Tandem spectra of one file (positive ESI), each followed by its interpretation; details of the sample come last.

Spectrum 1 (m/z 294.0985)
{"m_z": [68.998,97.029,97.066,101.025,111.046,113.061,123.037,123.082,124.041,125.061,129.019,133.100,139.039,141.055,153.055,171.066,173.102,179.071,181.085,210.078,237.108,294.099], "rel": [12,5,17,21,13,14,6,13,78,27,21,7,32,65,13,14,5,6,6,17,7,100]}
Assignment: Formula candidates: C14H16NO6+ (score 0.82, explains 88%). If right, neutral C14H15NO6, [M+H]+. If C14H16NO6+: assigned ions: 210.078 C10H12NO4+, 179.071 C10H11O3+, 171.066 C8H11O4+, 153.055 C8H9O3+, 141.055 C7H9O3+, 139.039 C7H7O3+, 129.019 C5H5O4+, 125.061 C7H9O2+, 124.041 C6H6NO2+, 123.082 C8H11O+, 113.061 C6H9O2+, 111.046 C6H7O2+, 101.025 C4H5O3+, 97.066 C6H9O+, 97.029 C5H5O2+, 68.998 C3HO2+. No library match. Elutes at 0.4 min.

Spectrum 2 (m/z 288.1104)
{"m_z": [97.066,115.076,121.028,123.083,125.060,126.065,128.071,136.060,137.064,139.005,153.056,187.082,204.085,210.083,212.094,213.098,255.069,270.099,288.111], "rel": [30,4,7,6,69,4,6,16,4,6,60,6,9,6,16,5,5,38,100], "ann": ["C6H9O+","","","","C7H9O2+","","C6H10NO2+","","","","C8H9O3+","","","","C11H10N5+ loss of C2H4O3","","","C13H12N5O2+ loss of H2O","C13H14N5O3+ (precursor)"]}
Assignment: Tentative composition C13H14N5O3+. Elutes at 0.4 min.

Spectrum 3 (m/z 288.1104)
{"m_z": [82.042,97.066,109.067,119.035,121.028,125.061,126.063,135.058,136.064,153.055,186.077,201.102,204.092,212.095,229.097,242.111,244.120,255.075,256.079,270.099,271.104,288.110], "rel": [3,28,4,5,3,85,10,4,13,58,4,3,8,26,4,4,4,12,4,43,10,100], "ann": ["","C6H9O+","C7H9O+","C5H3N4+","","C7H9O2+","","","","C8H9O3+","","","","C11H10N5+ loss of C2H4O3","","","C12H14N5O+ loss of CO2","","","C13H12N5O2+ loss of H2O","","C13H14N5O3+ (precursor)"]}
Assignment: Tentative composition C13H14N5O3+. Elutes at 0.5 min.

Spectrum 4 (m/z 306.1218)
{"m_z": [97.066,110.035,112.054,119.036,121.029,123.045,123.081,125.061,129.021,136.062,137.065,139.084,141.056,149.096,153.056,171.065,255.063,288.108,306.117], "rel": [31,8,5,9,8,10,7,100,10,91,9,5,18,6,53,11,5,6,19], "ann": ["C6H9O+","C4H4N3O+","","C5H3N4+","C7H5O2+","","C8H11O+","C7H9O2+","","","","","C7H9O3+","C10H13O+","C8H9O3+","C8H11O4+","","",""]}
Assignment: C13H16N5O4+; most likely C13H15N5O4 as [M+H]+. No structure assigned. Elutes at 0.5 min.
Possible structures for C13H15N5O4 [M+H]+ (probability): COC1=CC(=O)OC1(O)C(C)Cn1cnc2c(N)ncnc21 (in silico) 0.15; none of these 0.85

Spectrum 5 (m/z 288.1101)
{"m_z": [97.067,100.078,121.028,123.082,125.061,126.063,128.071,136.061,149.068,153.055,172.987,200.094,205.095,210.077,212.094,213.096,227.084,228.090,244.120,255.080,270.098,288.111], "rel": [20,5,10,9,72,6,5,17,5,34,5,5,5,7,19,6,5,6,7,12,40,100], "ann": ["","","C7H5O2+","C8H11O+","C7H9O2+","","C6H10NO2+","","","C8H9O3+","","C10H10N5+ loss of C3H4O3","","","C11H10N5+ loss of C2H4O3","","","C11H10N5O+ loss of C2H4O2","C12H14N5O+ loss of CO2","","C13H12N5O2+ loss of H2O","C13H14N5O3+ (precursor)"]}
Assignment: Tentative composition C13H14N5O3+. Elutes at 0.5 min.

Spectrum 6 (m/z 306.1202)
{"m_z": [97.064,101.026,105.045,110.036,111.082,112.053,113.062,119.035,121.028,125.060,126.066,129.018,135.056,136.063,137.058,139.037,141.055,153.057,171.066,222.092,288.112,306.121], "rel": [9,3,3,5,3,3,4,5,6,80,5,3,4,100,5,6,9,54,5,3,4,16], "ann": ["C6H9O+","","","C4H4N3O+","","","C6H9O2+","","C7H5O2+","C7H9O2+","","","C7H7N2O+","C5H6N5+","","","C7H9O3+","C8H9O3+","C8H11O4+","","C13H14N5O3+ loss of H2O","C13H16N5O4+ (precursor)"]}
Assignment: C13H16N5O4+; most likely C13H15N5O4 as [M+H]+. No structure assigned. Elutes at 0.5 min.
Possible structures for C13H15N5O4 [M+H]+ (probability): COC1=CC(=O)OC1(O)C(C)Cn1cnc2c(N)ncnc21 (in silico) 0.15; none of these 0.85

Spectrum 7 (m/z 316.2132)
{"m_z": [81.071,84.081,99.045,102.093,105.032,144.067,149.061,150.064,159.067,160.071,176.092,177.096,216.125,217.128,245.015,298.204,316.214], "rel": [6,5,11,7,15,9,29,4,44,8,30,7,100,16,4,5,25], "ann": ["C6H9+","C5H10N+","C5H7O2+","C5H12NO+","","C6H10NO3+","C9H9O2+","","C7H11O4+","","C7H14NO4+","","C10H18NO4+","","","C16H28NO4+ loss of H2O","C16H30NO5+ (precursor)"]}
Assignment: [M+H]+ of C16H29NO5; a weak lead is COC(=O)CCC(=O)OCCN1C(C)(C)CC(O)CC1(C)C or something close to it. Elutes at 1.3 min.
Possible structures for C16H29NO5 [M+H]+ (probability): COC(=O)CCC(=O)OCCN1C(C)(C)CC(O)CC1(C)C 0.41; C=C(CC(=O)OC)OOCCN1C(C)(C)CC(O)CC1(C)C 0.07; COC(=O)CCC(=O)OCCN1C(C)(C)CCC(O)C1(C)C 0.05; none of these 0.47

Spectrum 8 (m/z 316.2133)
{"m_z": [81.070,84.084,99.046,102.093,106.040,111.079,115.040,139.080,144.065,149.061,150.061,159.065,160.073,176.093,216.123,217.128,217.157,263.907,316.214], "rel": [6,6,15,10,5,6,24,5,5,26,7,54,7,29,100,15,5,9,34], "ann": ["C6H9+","","C5H7O2+","C5H12NO+","","","C5H7O3+","","C6H10NO3+","C9H9O2+","","C7H11O4+","","C7H14NO4+","C10H18NO4+","","","","C16H30NO5+ (precursor)"]}
Assignment: [M+H]+ of C16H29NO5; a weak lead is COC(=O)CCC(=O)OCCN1C(C)(C)CC(O)CC1(C)C or something close to it. Elutes at 1.3 min.
Possible structures for C16H29NO5 [M+H]+ (probability): COC(=O)CCC(=O)OCCN1C(C)(C)CC(O)CC1(C)C 0.41; C=C(CC(=O)OC)OOCCN1C(C)(C)CC(O)CC1(C)C 0.07; COC(=O)CCC(=O)OCCN1C(C)(C)CCC(O)C1(C)C 0.05; none of these 0.47

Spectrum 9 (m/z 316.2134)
{"m_z": [85.064,99.046,102.092,105.033,105.073,115.042,144.067,149.062,149.094,159.066,172.992,176.094,184.171,202.109,216.125,217.125,218.129,316.214], "rel": [5,8,8,6,4,8,6,31,5,61,6,23,4,4,100,8,4,22], "ann": ["C5H9O+","C5H7O2+","C5H12NO+","C7H5O+","","","C6H10NO3+","C9H9O2+","","C7H11O4+","","","C11H22NO+","C9H16NO4+","C10H18NO4+","C14H17O2+ loss of C2H13NO3","","C16H30NO5+ (precursor)"]}
Assignment: [M+H]+ of C16H29NO5; a weak lead is COC(=O)CCC(=O)OCCN1C(C)(C)CC(O)CC1(C)C or something close to it. Elutes at 1.4 min.
Possible structures for C16H29NO5 [M+H]+ (probability): COC(=O)CCC(=O)OCCN1C(C)(C)CC(O)CC1(C)C 0.41; C=C(CC(=O)OC)OOCCN1C(C)(C)CC(O)CC1(C)C 0.07; COC(=O)CCC(=O)OCCN1C(C)(C)CCC(O)C1(C)C 0.05; none of these 0.47

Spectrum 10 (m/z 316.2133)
{"m_z": [81.071,95.087,102.092,103.096,105.035,115.040,123.081,123.118,124.122,128.108,131.073,137.103,149.060,150.062,184.171,245.070,316.214], "rel": [6,5,100,13,14,15,7,42,8,10,4,6,29,5,6,5,25], "ann": ["C6H9+","C7H11+","C5H12NO+","","C7H5O+","C5H7O3+","C8H11O+","C9H15+","","C7H14NO+","","","C9H9O2+","","C11H22NO+","","C16H30NO5+ (precursor)"]}
Assignment: C16H30NO5+; most likely C16H29NO5 as [M+H]+. No structure assigned. Class: Fatty Acyls. Elutes at 2.2 min.
Possible structures for C16H29NO5 [M+H]+ (probability): COC(=O)CCC(=O)OCCN1C(C)(C)CC(O)CC1(C)C 0.21; COC(=O)CCC(=O)OC1CC(C)(C)N(CCO)C(C)(C)C1 (in silico) 0.06; none of these 0.73

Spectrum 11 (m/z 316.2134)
{"m_z": [81.071,84.082,86.918,95.086,102.093,103.095,105.036,107.084,109.065,115.040,123.118,124.120,128.108,135.084,149.060,179.109,184.168,316.212], "rel": [8,7,3,3,100,7,6,2,3,14,25,5,12,3,24,3,2,15], "ann": ["C6H9+","C5H10N+","","","C5H12NO+","","","","","C5H7O3+","C9H15+","","C7H14NO+","","C9H9O2+","","","C16H30NO5+ (precursor)"]}
Assignment: C16H30NO5+; most likely C16H29NO5 as [M+H]+. No structure assigned. Class: Fatty Acyls. Elutes at 2.2 min.
Possible structures for C16H29NO5 [M+H]+ (probability): COC(=O)CCC(=O)OCCN1C(C)(C)CC(O)CC1(C)C 0.11; CC1(C)CC(OC(=O)CCCC(=O)O)CC(C)(C)N1CCO (in silico) 0.03; COC(=O)CCC(=O)OC1CC(C)(C)N(CCO)C(C)(C)C1 (in silico) 0.03; none of these 0.83

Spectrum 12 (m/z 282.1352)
{"m_z": [79.054,82.041,91.054,93.036,97.066,110.061,111.070,112.055,112.076,113.080,119.087,121.028,124.079,125.061,126.063,127.074,131.088,139.075,153.056,154.059,203.094,264.126], "rel": [3,3,2,3,26,5,14,2,13,2,4,7,8,100,10,6,3,2,60,9,3,3], "ann": ["","","","","C6H9O+","C6H8NO+","","","C6H10NO+","","","C7H5O2+","","C7H9O2+","","","","","C8H9O3+","","",""]}
Assignment: Tentative composition C14H20NO5+. Elutes at 2.3 min.

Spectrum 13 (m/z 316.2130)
{"m_z": [81.071,84.084,95.089,102.092,103.093,105.034,115.040,123.118,124.121,128.107,149.061,150.064,316.213], "rel": [9,5,3,100,3,5,12,38,2,10,13,3,19], "ann": ["C6H9+","","","C5H12NO+","","C7H5O+","C5H7O3+","C9H15+","","C7H14NO+","C9H9O2+","","C16H30NO5+ (precursor)"]}
Assignment: C16H30NO5+; most likely C16H29NO5 as [M+H]+. No structure assigned. Class: Fatty Acyls. Elutes at 2.3 min.
Possible structures for C16H29NO5 [M+H]+ (probability): COC(=O)CCC(=O)OCCN1C(C)(C)CC(O)CC1(C)C 0.11; CC1(C)CC(OC(=O)CCCC(=O)O)CC(C)(C)N1CCO (in silico) 0.03; COC(=O)CCC(=O)OC1CC(C)(C)N(CCO)C(C)(C)C1 (in silico) 0.03; none of these 0.83

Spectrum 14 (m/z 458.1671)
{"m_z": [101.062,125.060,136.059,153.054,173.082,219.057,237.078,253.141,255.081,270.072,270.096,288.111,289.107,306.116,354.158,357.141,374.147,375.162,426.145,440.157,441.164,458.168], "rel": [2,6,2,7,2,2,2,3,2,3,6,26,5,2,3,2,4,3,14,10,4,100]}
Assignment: Mass differences fit H2O to 440.157. By mass alone: 101.062 C5H9O2+. No confident formula. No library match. Elutes at 2.4 min.

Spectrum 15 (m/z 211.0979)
{"m_z": [68.995,73.031,91.056,97.064,105.073,109.064,119.050,123.043,135.082,137.059,138.063,138.129,141.019,147.045,150.031,151.038,154.076,155.085,159.031,165.056,166.058,193.051], "rel": [3,4,9,7,4,5,21,4,4,19,4,5,8,13,14,6,11,4,6,100,9,11], "ann": ["","","","","","C7H9O+","C8H7O+ loss of C3H8O3","","","","","","C6H5O4+ loss of C5H10","C9H7O2+ loss of C2H8O2","","","","","","C9H9O3+ loss of C2H6O","",""]}
Assignment: C11H15O4+; most likely C11H14O4 as [M+H]+. No structure assigned. A better scan would help confirm this. Elutes at 2.6 min.

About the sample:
Source: Penicillium brevicompactum
Instrument: impact HD
Preparation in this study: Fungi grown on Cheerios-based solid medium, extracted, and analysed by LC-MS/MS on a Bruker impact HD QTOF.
Material: fungal culture extract
Medium: Cheerios-based medium
Project: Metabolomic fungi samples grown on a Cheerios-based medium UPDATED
